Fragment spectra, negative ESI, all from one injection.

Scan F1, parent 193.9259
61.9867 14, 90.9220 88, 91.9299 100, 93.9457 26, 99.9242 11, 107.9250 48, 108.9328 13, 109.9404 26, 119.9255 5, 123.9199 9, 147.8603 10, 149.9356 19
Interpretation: Reads as inorganic or metal-containing ion. Elutes at 14.4 min. Collision energy 40.

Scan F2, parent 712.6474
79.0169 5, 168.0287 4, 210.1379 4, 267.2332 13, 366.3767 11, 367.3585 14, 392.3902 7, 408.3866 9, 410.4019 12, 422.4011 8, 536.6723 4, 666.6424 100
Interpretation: Composition C43H86NO6-; not identified further. Elutes at 14.5 min. Collision energy 40.

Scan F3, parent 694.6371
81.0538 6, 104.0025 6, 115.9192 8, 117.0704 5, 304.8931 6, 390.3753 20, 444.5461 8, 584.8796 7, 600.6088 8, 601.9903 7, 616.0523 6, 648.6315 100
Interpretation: Precursor loses CH2O2 to 648.6315. Composition C43H84NO5-; not identified further. A better scan would help confirm this. Elutes at 14.5 min. Collision energy 40.

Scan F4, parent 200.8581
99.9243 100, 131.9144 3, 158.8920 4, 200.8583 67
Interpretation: Reads as inorganic or metal-containing ion. Elutes at 14.4 min. Collision energy 40.

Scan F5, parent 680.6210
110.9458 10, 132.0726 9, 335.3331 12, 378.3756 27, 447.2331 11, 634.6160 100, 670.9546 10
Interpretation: Composition C42H82NO5-; not identified further. Elutes at 14.5 min. Collision energy 40.

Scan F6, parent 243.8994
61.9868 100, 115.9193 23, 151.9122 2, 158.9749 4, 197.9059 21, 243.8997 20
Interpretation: Reads as inorganic or metal-containing ion. A better scan would help confirm this. Elutes at 14.5 min. Collision energy 40.

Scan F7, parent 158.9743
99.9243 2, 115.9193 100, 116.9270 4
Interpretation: Reads as inorganic or metal-containing ion. Elutes at 14.4 min. Collision energy 40.

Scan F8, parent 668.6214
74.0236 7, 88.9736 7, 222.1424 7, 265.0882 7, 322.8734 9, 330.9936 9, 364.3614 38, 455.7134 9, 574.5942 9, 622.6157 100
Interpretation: Precursor loses CH2O2 to 622.6157. Composition C41H82NO5-; not identified further. Likely class: Sphingolipids. A better scan would help confirm this. Elutes at 14.5 min. Collision energy 40.

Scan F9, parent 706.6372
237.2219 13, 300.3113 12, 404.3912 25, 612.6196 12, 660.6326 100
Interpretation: Composition C44H84NO5-; not identified further. Elutes at 14.5 min. Collision energy 40.

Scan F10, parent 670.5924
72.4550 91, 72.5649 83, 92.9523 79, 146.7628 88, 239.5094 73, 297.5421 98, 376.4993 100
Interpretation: Ion formula probably C41H81ClNO3-. This ion alone may not settle the call. Some main peaks are unassigned, so the spectrum may be mixed. Elutes at 14.6 min. Collision energy 40.

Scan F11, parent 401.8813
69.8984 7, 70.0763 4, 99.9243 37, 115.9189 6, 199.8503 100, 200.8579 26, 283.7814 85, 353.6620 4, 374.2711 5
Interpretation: Reads as inorganic or metal-containing ion. Elutes at 14.4 min. Collision energy 40.

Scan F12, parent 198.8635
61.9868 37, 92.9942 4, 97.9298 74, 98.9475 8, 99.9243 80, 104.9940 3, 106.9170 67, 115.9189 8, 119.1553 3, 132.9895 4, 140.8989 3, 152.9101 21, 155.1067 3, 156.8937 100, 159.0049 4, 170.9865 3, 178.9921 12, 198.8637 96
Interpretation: Reads as inorganic or metal-containing ion. The spectrum may be mixed. Elutes at 14.6 min. Collision energy 40.

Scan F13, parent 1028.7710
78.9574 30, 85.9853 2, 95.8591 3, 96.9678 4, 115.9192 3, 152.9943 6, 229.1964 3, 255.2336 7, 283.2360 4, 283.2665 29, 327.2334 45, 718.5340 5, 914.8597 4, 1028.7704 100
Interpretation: Likely formula C61H108NO9P ([M-H]-, ion C61H107NO9P-). Elutes at 14.5 min. Collision energy 40.

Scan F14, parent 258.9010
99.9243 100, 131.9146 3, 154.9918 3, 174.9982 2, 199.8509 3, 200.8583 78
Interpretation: Reads as inorganic or metal-containing ion. Elutes at 14.5 min. Collision energy 40.

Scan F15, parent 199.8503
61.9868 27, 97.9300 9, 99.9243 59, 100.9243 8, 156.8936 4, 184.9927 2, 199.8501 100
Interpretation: Reads as inorganic or metal-containing ion. Elutes at 14.4 min. Collision energy 40.

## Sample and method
Organism: Mus musculus
Instrument: Thermo Q Exactive Plus Orbitrap
Study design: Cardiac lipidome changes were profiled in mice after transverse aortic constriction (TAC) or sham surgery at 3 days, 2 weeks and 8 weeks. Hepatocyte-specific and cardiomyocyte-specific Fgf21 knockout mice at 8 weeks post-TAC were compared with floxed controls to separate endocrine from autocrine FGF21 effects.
Method: negative ion mode, reversed phase C18
Genotype: Fgf21 floxed control (wild type)
Time: 2 weeks post-surgery
Material: heart
Treatment: sham surgery (control)
Project: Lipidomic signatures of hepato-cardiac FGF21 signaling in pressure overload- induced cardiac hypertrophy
